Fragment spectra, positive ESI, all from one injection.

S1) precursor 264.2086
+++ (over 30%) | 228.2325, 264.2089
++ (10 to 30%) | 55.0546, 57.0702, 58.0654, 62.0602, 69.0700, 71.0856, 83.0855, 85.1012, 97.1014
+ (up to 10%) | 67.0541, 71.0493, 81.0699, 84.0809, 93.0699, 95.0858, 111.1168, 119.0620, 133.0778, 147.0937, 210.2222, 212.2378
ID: Precursor loses HCl to 228.2325. Fragments with one fitting formula: 111.1168 C8H15+, 97.1014 C7H13+, 95.0858 C7H11+, 85.1012 C6H13+, 83.0855 C6H11+, 71.0856 C5H11+, 69.0700 C5H9+, 67.0541 C5H7+, 62.0602 C2H8NO+, 58.0654 C3H8N+, 57.0702 C4H9+, 55.0546 C4H7+. Formula: undetermined. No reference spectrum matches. RT = 4.0 min

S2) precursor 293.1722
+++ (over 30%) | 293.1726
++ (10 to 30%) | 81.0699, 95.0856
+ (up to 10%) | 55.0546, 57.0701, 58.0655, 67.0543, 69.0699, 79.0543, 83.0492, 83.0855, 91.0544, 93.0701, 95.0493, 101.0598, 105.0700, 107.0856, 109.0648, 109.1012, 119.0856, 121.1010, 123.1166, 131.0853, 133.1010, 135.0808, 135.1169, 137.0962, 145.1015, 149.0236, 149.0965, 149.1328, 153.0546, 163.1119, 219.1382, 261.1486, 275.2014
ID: A weak lead: FA 14:2;O2 methyl ester, C15H26O4, [M+Na]+. Confidence 0.55. RT = 4.2 min.
Annotated peaks: 55.0546 C4H7+ | 57.0701 C4H9+ | 67.0543 C5H7+ | 69.0699 C5H9+ | 79.0543 C6H7+ | 81.0699 C6H9+ | 83.0492 C5H7O+ | 83.0855 C6H11+ | 91.0544 C7H7+ | 93.0701 C7H9+ | 95.0493 C6H7O+ | 95.0856 C7H11+ | 101.0598 C5H9O2+ | 105.0700 C8H9+ | 107.0856 C8H11+ | 109.0648 C7H9O+ | 109.1012 C8H13+ | 119.0856 C9H11+ | 123.1166 C9H15+ | 131.0853 C10H11+ | 133.1010 C10H13+ | 135.0808 C9H11O+ | 135.1169 C10H15+ | 137.0962 C9H13O+ | 145.1015 C11H13+ | 149.0965 C10H13O+ | 149.1328 C11H17+ | 153.0546 C8H9O3+ | 163.1119 C11H15O+ | 219.1382 C14H19O2+ (loss of CH7NaO2) | 293.1726 C15H26NaO4+ (precursor)

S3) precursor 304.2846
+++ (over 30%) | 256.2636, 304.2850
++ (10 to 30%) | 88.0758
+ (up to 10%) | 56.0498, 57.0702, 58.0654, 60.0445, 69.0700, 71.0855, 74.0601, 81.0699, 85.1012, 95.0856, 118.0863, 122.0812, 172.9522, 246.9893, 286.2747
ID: [M+H]+ of C17H37NO3; a weak lead is N,N-bis(2-hydroxyethyl)tridecan-1-amine oxide, CCCCCCCCCCCCC[N+]([O-])(CCO)CCO or something close to it. Likely class: Organonitrogen compounds. Confidence 0.55. RT = 4.1 min.
Annotated peaks: 56.0498 C3H6N+ | 57.0702 C4H9+ | 58.0654 C3H8N+ | 60.0445 C2H6NO+ | 69.0700 C5H9+ | 71.0855 C5H11+ | 74.0601 C3H8NO+ | 81.0699 C6H9+ | 85.1012 C6H13+ | 88.0758 C4H10NO+ | 95.0856 C7H11+ | 118.0863 C5H12NO2+ | 122.0812 C4H12NO3+ | 256.2636 C16H34NO+ (loss of CH4O2) | 286.2747 C17H36NO2+ (loss of H2O) | 304.2850 C17H38NO3+ (precursor)
Candidates for C17H37NO3 [M+H]+, with the chance of each: N,N-bis(2-hydroxyethyl)tridecan-1-amine oxide, CCCCCCCCCCCCC[N+]([O-])(CCO)CCO (55%) | none of these (45%)

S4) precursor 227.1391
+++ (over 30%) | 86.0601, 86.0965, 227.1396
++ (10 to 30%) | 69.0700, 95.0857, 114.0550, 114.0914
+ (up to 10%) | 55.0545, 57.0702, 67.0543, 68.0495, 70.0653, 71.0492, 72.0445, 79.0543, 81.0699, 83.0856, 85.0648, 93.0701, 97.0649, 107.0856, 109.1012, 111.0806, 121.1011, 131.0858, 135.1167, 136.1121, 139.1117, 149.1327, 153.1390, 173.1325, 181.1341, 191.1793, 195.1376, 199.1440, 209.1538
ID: [M+H]+ of C11H18N2O3; a weak lead is cyclo(L-Leu-L-4-Hyp), CC(C)CC1NC(=O)C2CC(O)CN2C1=O or something close to it. Likely class: Carboxylic acids and derivatives. Confidence 0.51. RT = 4.0 min.
Annotated peaks: 55.0545 C4H7+ | 57.0702 C4H9+ | 67.0543 C5H7+ | 68.0495 C4H6N+ | 69.0700 C5H9+ | 70.0653 C4H8N+ | 71.0492 C4H7O+ | 72.0445 C3H6NO+ | 79.0543 C6H7+ | 81.0699 C6H9+ | 83.0856 C6H11+ | 85.0648 C5H9O+ | 86.0601 C4H8NO+ | 86.0965 C5H12N+ | 93.0701 C7H9+ | 95.0857 C7H11+ | 97.0649 C6H9O+ | 107.0856 C8H11+ | 109.1012 C8H13+ | 111.0806 C7H11O+ | 114.0550 C5H8NO2+ | 114.0914 C6H12NO+ | 131.0858 C10H11+ (loss of CH8N2O3) | 135.1167 C10H15+ (loss of CH4N2O3) | 136.1121 C9H14N+ (loss of C2H5NO3) | 139.1117 C9H15O+ (loss of C2H4N2O2) | 153.1390 C9H17N2+ (loss of C2H2O3) | 181.1341 C10H17N2O+ (loss of CH2O2) | 199.1440 C10H19N2O2+ (loss of CO) | 227.1396 C11H19N2O3+ (precursor)
Candidates for C11H18N2O3 [M+H]+, with the chance of each: cyclo(L-Leu-L-4-Hyp), CC(C)CC1NC(=O)C2CC(O)CN2C1=O (11%) | CC(C)CC1NC(=O)C2C(O)CCN2C1=O (6%) | CCC(C)C1NC(=O)C2CC(O)CN2C1=O (5%) | CCC(C)C1NC(=O)C2C(O)CCN2C1=O (5%) | none of these (73%)

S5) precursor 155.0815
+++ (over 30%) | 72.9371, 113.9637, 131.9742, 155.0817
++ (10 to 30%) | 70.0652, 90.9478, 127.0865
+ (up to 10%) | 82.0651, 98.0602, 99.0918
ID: Ion formula C7H11N2O2+; adduct and structure open. Some main peaks are unassigned, so the spectrum may be mixed. RT = 4.2 min

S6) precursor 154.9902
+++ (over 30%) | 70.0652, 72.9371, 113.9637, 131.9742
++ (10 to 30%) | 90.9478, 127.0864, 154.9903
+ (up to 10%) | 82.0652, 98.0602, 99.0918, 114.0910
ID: Likely iron adduct ion: FeC4H7N2O+. Confidence 0.95. RT = 4.1 min

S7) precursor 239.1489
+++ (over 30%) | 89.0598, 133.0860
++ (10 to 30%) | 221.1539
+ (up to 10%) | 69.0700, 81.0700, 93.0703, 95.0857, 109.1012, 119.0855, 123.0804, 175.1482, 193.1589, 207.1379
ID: Likely pentaethylene glycol, OCCOCCOCCOCCOCCO (C10H22O6, [M+H]+). Confidence 0.87. RT = 4.1 min.
Annotated peaks: 69.0700 C5H9+ | 81.0700 C6H9+ | 89.0598 C4H9O2+ (*CCOCCO) | 93.0703 C7H9+ | 95.0857 C7H11+ | 109.1012 C8H13+ | 119.0855 C9H11+ | 123.0804 C8H11O+ | 133.0860 C6H13O3+ (*CCOCCOCCO)
Candidates for C10H22O6 [M+H]+, with the chance of each: pentaethylene glycol, OCCOCCOCCOCCOCCO (87%) | OCCOCC(COCCO)COCCO (3%) | none of these (10%)

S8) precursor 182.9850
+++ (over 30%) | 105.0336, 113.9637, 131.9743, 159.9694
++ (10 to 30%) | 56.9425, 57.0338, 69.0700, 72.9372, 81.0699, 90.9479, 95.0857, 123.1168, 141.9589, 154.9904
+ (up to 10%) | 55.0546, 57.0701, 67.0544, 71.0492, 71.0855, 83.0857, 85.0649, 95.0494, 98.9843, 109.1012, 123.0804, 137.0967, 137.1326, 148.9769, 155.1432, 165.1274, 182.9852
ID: Reads as inorganic or metal-containing ion. A better scan would help confirm this. Confidence 0.78. RT = 4.1 min

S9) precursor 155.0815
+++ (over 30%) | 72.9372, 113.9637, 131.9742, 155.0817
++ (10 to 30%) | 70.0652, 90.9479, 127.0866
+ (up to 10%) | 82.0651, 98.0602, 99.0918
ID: Ion formula C7H11N2O2+; adduct and structure open. Some main peaks are unassigned, so the spectrum may be mixed. RT = 4.1 min

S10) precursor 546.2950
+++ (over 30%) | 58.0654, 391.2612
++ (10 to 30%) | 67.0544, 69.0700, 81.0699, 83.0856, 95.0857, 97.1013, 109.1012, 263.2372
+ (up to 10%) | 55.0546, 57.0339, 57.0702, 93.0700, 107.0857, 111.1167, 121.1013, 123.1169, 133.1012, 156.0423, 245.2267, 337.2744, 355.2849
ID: Best ion formula, uncertain: C23H48NO11S+. The call may need more than this one scan. Confidence 0.56. RT = 4.1 min.
Annotated peaks: 55.0546 C4H7+ | 57.0339 C3H5O+ | 57.0702 C4H9+ | 67.0544 C5H7+ | 69.0700 C5H9+ | 81.0699 C6H9+ | 83.0856 C6H11+ | 93.0700 C7H9+ | 95.0857 C7H11+ | 97.1013 C7H13+ | 107.0857 C8H11+ | 109.1012 C8H13+ | 111.1167 C8H15+ | 123.1169 C9H15+ | 133.1012 C10H13+ | 245.2267 C18H29+ | 263.2372 C18H31O+ | 337.2744 C21H37O3+ | 355.2849 C21H39O4+

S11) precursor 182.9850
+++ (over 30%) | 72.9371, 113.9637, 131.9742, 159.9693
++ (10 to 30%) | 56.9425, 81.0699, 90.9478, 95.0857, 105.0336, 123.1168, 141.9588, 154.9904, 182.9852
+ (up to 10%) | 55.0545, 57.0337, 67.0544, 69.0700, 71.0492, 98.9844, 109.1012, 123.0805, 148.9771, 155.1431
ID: Reads as inorganic or metal-containing ion. A better scan would help confirm this. Confidence 0.78. RT = 4.2 min

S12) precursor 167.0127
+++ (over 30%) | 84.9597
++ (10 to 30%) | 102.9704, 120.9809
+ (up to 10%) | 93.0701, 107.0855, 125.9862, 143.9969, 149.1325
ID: Reads as inorganic or metal-containing ion. Confidence 0.80. RT = 4.0 min

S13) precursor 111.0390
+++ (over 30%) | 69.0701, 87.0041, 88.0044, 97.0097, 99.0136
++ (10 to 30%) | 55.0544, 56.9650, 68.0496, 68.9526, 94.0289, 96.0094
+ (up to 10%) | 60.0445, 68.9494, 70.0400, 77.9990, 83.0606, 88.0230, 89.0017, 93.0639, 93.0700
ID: Fragments with one fitting formula: 60.0445 C2H6NO+. Formula: undetermined. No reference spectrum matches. RT = 4.1 min

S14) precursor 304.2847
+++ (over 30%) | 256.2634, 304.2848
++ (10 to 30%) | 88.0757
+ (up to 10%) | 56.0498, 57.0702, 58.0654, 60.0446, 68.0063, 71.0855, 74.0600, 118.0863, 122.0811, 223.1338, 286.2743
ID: [M+H]+ of C17H37NO3; a weak lead is N,N-bis(2-hydroxyethyl)tridecan-1-amine oxide, CCCCCCCCCCCCC[N+]([O-])(CCO)CCO or something close to it. Likely class: Organonitrogen compounds. Confidence 0.55. RT = 4.2 min.
Annotated peaks: 56.0498 C3H6N+ | 57.0702 C4H9+ | 58.0654 C3H8N+ | 60.0446 C2H6NO+ | 71.0855 C5H11+ | 74.0600 C3H8NO+ | 88.0757 C4H10NO+ | 118.0863 C5H12NO2+ | 122.0811 C4H12NO3+ | 256.2634 C16H34NO+ (loss of CH4O2) | 286.2743 C17H36NO2+ (loss of H2O) | 304.2848 C17H38NO3+ (precursor)
Candidates for C17H37NO3 [M+H]+, with the chance of each: N,N-bis(2-hydroxyethyl)tridecan-1-amine oxide, CCCCCCCCCCCCC[N+]([O-])(CCO)CCO (55%) | none of these (45%)

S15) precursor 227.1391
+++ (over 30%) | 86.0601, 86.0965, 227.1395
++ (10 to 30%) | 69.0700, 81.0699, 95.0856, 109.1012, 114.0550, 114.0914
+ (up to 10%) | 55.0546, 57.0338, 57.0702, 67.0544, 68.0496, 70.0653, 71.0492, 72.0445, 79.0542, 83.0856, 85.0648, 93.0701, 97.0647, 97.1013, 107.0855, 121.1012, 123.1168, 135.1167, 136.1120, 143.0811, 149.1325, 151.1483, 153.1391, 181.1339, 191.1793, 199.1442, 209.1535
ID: [M+H]+ of C11H18N2O3; a weak lead is cyclo(L-Leu-L-4-Hyp), CC(C)CC1NC(=O)C2CC(O)CN2C1=O or something close to it. Likely class: Carboxylic acids and derivatives. Confidence 0.51. RT = 4.2 min.
Annotated peaks: 55.0546 C4H7+ | 57.0338 C3H5O+ | 57.0702 C4H9+ | 67.0544 C5H7+ | 68.0496 C4H6N+ | 69.0700 C5H9+ | 70.0653 C4H8N+ | 71.0492 C4H7O+ | 72.0445 C3H6NO+ | 79.0542 C6H7+ | 81.0699 C6H9+ | 83.0856 C6H11+ | 85.0648 C5H9O+ | 86.0601 C4H8NO+ | 86.0965 C5H12N+ | 93.0701 C7H9+ | 95.0856 C7H11+ | 97.0647 C6H9O+ | 97.1013 C7H13+ | 107.0855 C8H11+ | 109.1012 C8H13+ | 114.0550 C5H8NO2+ | 114.0914 C6H12NO+ | 123.1168 C9H15+ | 135.1167 C10H15+ (loss of CH4N2O3) | 136.1120 C9H14N+ (loss of C2H5NO3) | 143.0811 C6H11N2O2+ (loss of C5H8O) | 153.1391 C9H17N2+ (loss of C2H2O3) | 181.1339 C10H17N2O+ (loss of CH2O2) | 199.1442 C10H19N2O2+ (loss of CO) | 227.1395 C11H19N2O3+ (precursor)
Candidates for C11H18N2O3 [M+H]+, with the chance of each: cyclo(L-Leu-L-4-Hyp), CC(C)CC1NC(=O)C2CC(O)CN2C1=O (11%) | CC(C)CC1NC(=O)C2C(O)CCN2C1=O (6%) | CCC(C)C1NC(=O)C2CC(O)CN2C1=O (5%) | CCC(C)C1NC(=O)C2C(O)CCN2C1=O (5%) | none of these (73%)

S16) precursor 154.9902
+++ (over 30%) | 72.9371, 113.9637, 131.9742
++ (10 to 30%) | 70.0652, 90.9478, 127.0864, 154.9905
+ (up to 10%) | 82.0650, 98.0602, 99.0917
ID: Likely iron adduct ion: FeC4H7N2O+. Confidence 0.95. RT = 4.2 min

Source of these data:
Source given for the study: community of organisms
Acquired on: Q Exactive Plus
Preparation in this study: Bacterial cultures extracted with ethyl acetate; Q Exactive Plus, electrospray positive mode.
Material: bacterial culture extract from marine coral isolate
Extract: ethyl acetate
Method: Q Exactive Plus, positive ESI
Project: 18 Bacterial Strains 03092020
Keywords: marine, bacteria
MassIVE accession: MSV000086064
